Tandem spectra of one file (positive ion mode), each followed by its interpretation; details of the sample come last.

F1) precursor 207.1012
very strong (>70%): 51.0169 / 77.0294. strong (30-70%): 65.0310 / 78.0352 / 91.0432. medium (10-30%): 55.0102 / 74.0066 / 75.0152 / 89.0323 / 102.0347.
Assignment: Composition C12H15O3+; not identified further. A better scan would help confirm this. Much of the strong signal is not assigned to this ion. It comes off at 0.9 min.

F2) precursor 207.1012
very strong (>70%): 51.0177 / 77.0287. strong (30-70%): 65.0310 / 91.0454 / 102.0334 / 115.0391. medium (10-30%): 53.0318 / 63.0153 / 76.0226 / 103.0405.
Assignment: Composition C12H15O3+; not identified further. A better scan would help confirm this. Much of the strong signal is not assigned to this ion. It comes off at 0.9 min.

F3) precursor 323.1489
very strong (>70%): 91.0451 / 115.0405 / 128.0477 [C9H6N+]. strong (30-70%): 69.0236 / 79.0450 / 103.0415 / 105.0585 / 107.0360 / 117.0559 / 127.0382.
Assignment: Ion formula probably C18H19N4O2+. Another ion of the same compound would help confirm this. It comes off at 0.9 min.

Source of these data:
Sample origin: Antarctic bacteria
Acquired on: Agilent QTOF
Study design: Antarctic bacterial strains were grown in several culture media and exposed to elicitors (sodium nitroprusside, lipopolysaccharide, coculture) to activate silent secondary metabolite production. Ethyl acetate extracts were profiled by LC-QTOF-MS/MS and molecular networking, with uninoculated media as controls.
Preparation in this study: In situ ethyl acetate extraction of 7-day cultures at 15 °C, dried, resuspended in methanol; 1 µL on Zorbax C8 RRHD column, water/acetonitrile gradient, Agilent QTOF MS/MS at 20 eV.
Sample metadata: medium: ISP2
Dataset: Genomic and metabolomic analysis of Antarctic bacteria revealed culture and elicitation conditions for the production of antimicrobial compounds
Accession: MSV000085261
